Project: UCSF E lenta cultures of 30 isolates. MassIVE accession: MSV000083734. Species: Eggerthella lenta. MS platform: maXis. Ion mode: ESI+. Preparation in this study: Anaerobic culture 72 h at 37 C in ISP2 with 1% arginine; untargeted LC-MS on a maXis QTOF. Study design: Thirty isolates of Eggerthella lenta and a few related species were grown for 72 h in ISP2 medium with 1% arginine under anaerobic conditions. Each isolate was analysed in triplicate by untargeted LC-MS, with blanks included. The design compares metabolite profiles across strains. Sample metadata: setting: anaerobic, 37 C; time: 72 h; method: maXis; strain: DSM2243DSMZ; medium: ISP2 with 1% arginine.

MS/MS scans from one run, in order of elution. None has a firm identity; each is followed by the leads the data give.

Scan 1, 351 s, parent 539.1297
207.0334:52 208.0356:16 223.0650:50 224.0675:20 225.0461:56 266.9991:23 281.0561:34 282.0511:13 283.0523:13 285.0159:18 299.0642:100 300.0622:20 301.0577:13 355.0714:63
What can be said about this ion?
Reads as siloxane background ion. Estimated probability 0.95.

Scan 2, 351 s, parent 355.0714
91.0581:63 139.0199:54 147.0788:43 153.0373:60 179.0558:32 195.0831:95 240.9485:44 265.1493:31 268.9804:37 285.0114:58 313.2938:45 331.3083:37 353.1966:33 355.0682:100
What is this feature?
Reads as siloxane background ion. A better scan would help confirm this. Estimated probability 0.93.

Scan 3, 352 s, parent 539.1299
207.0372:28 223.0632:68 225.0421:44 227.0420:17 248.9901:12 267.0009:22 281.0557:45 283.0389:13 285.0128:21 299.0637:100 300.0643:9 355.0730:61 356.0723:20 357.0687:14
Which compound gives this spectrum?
Reads as siloxane background ion. A better scan would help confirm this. Estimated probability 0.93.

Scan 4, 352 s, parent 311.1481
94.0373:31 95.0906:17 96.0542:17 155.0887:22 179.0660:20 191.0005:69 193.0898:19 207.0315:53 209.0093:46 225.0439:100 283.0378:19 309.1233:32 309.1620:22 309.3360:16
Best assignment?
Formula: undetermined. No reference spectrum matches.

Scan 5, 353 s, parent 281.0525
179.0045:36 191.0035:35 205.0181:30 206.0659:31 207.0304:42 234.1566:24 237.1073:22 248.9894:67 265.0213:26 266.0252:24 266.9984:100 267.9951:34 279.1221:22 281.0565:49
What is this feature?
Formula: undetermined. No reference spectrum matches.

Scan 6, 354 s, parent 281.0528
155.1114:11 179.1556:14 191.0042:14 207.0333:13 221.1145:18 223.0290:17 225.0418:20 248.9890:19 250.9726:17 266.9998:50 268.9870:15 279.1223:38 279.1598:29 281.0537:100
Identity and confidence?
Formula: undetermined. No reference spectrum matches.

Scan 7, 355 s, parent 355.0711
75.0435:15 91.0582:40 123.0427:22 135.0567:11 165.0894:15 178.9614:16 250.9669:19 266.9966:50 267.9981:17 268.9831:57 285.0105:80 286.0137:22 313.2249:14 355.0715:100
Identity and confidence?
Fragments with one fitting formula: 75.0435 C3H7O2+. Formula: undetermined. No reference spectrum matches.

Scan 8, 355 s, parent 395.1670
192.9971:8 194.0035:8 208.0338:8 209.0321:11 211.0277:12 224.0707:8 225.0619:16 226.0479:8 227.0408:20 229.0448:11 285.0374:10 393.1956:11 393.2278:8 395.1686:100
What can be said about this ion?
Formula: undetermined. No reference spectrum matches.

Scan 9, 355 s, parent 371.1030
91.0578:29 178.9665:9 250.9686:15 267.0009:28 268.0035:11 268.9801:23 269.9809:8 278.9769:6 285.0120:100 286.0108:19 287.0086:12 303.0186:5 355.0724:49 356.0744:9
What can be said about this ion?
Reads as siloxane background ion. Estimated probability 0.95.

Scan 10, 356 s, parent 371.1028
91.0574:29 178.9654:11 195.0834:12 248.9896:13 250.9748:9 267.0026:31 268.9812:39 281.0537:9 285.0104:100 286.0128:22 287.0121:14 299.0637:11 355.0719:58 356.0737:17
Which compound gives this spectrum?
Reads as siloxane background ion. Estimated probability 0.95.

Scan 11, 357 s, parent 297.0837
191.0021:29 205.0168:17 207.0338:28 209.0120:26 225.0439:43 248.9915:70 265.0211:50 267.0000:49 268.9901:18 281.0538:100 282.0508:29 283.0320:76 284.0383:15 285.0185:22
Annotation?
Reads as siloxane background ion. A better scan would help confirm this. Estimated probability 0.93.

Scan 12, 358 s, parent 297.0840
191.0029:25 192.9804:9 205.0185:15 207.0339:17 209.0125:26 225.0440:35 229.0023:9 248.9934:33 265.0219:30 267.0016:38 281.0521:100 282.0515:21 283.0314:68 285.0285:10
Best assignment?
Reads as siloxane background ion. A better scan would help confirm this. Estimated probability 0.93.

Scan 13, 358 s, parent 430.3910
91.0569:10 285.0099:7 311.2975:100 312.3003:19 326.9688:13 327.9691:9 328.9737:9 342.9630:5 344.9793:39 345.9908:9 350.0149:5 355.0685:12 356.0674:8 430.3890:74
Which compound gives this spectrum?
Best ion formula, uncertain: C25H52NO4+. A better scan would help confirm this.

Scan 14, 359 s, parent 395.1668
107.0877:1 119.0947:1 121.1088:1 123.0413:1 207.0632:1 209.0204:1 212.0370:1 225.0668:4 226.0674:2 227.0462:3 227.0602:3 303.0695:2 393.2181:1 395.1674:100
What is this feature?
Formula: undetermined. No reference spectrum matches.

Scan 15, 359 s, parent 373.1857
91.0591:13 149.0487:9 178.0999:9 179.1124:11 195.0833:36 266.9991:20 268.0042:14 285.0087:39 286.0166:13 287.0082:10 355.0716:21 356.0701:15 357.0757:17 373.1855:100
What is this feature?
Formula: undetermined. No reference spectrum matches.

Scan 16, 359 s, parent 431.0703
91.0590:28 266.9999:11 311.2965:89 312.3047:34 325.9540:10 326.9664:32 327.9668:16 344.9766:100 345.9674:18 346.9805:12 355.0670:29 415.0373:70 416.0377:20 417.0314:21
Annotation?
Formula: undetermined. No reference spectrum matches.

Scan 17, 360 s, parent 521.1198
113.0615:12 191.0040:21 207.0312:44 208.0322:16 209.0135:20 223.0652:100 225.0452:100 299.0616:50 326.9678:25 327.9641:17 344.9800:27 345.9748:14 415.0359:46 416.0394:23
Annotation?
Reads as siloxane background ion. Estimated probability 0.95.

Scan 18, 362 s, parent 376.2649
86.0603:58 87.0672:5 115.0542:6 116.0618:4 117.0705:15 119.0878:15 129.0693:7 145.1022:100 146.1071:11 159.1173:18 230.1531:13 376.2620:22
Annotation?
Best ion formula, uncertain: C26H34NO+. Estimated probability 0.58.
Assigned peaks: 376.2620 = precursor; 230.1531 = C15H20NO+; 159.1173 = C12H15+; 145.1022 = C11H13+; 129.0693 = C10H9+; 117.0705 = C9H9+; 115.0542 = C9H7+; 86.0603 = C4H8NO+

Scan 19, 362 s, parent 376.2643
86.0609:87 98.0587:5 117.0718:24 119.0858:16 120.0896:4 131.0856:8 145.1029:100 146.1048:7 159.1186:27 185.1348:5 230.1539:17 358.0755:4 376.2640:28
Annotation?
Composition C26H34NO+; not identified further. A better scan would help confirm this. Much of the strong signal is not assigned to this ion.

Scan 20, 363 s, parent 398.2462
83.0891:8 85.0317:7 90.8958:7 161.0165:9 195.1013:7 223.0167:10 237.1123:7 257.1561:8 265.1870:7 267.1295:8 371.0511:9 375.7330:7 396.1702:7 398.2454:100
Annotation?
Composition C26H33NNaO+; not identified further. This ion alone may not settle the call.

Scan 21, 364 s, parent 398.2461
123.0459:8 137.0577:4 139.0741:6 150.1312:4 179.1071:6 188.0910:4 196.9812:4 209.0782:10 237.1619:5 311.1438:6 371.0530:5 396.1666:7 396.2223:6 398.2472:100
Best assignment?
Composition C26H33NNaO+; not identified further. This ion alone may not settle the call.

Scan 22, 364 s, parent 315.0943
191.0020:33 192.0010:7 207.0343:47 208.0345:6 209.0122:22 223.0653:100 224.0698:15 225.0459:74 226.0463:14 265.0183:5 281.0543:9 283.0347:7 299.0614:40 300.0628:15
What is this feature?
Reads as siloxane background ion. Estimated probability 0.95.

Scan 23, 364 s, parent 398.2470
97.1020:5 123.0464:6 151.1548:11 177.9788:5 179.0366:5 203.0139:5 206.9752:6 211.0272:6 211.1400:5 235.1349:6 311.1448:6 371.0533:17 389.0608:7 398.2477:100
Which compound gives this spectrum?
Composition C26H33NNaO+; not identified further. This ion alone may not settle the call.

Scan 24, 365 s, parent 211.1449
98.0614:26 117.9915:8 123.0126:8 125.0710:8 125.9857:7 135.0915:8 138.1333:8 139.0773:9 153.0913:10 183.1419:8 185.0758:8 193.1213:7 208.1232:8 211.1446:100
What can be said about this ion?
Best ion formula, uncertain: C11H19N2O2+.

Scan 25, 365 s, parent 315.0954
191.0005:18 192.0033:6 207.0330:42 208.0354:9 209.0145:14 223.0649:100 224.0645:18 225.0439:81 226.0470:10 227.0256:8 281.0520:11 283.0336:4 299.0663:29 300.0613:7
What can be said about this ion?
Reads as siloxane background ion. Estimated probability 0.95.

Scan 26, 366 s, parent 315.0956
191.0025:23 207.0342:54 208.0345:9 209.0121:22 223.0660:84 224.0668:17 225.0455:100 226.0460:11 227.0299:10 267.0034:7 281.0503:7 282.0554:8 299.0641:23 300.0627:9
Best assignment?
Reads as siloxane background ion. Estimated probability 0.95.

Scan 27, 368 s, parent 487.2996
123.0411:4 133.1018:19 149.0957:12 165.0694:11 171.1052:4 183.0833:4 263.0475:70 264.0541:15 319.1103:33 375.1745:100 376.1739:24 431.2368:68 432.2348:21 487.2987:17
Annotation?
[M+H]+ of C29H43O4P; best candidate, uncertain: CC(C)(C)c1cc2c(c(C(C)(C)C)c1)OP(=O)(O)Oc1c(cc(C(C)(C)C)cc1C(C)(C)C)C2. Class: Organic phosphoric acids and derivatives. Estimated probability 0.54.
Structure candidates for C29H43O4P [M+H]+, most likely first: CC(C)(C)c1cc2c(c(C(C)(C)C)c1)OP(=O)(O)Oc1c(cc(C(C)(C)C)cc1C(C)(C)C)C2, p=54%; COP1(=O)Oc2c(cc(C(C)(C)C)cc2C(C)(C)C)-c2cc(C(C)(C)C)cc(C(C)(C)C)c2O1, p=3%; CC(C)(C)c1cc(C(C)(C)C)c2cc1Cc1cc(c(C(C)(C)C)cc1C(C)(C)C)OP(=O)(O)O2, p=3%; not listed, p=40%
Assigned peaks: 487.2987 = precursor; 431.2368 = C25H36O4P+ loss of C4H8; 375.1745 = C21H28O4P+; 319.1103 = C17H20O4P+; 264.0541 = C13H13O4P+•; 263.0475 = C13H12O4P+; 165.0694 = C13H9+; 149.0957 = C10H13O+; 133.1018 = C10H13+

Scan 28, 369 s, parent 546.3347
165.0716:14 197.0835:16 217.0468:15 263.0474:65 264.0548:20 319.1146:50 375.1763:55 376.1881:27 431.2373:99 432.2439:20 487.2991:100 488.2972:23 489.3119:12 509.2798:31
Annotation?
Formula: undetermined. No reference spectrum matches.

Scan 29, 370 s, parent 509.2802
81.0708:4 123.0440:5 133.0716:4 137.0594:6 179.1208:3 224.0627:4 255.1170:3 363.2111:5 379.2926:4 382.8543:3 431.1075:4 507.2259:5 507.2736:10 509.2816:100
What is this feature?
Composition C29H43NaO4P+; not identified further. This ion alone may not settle the call.
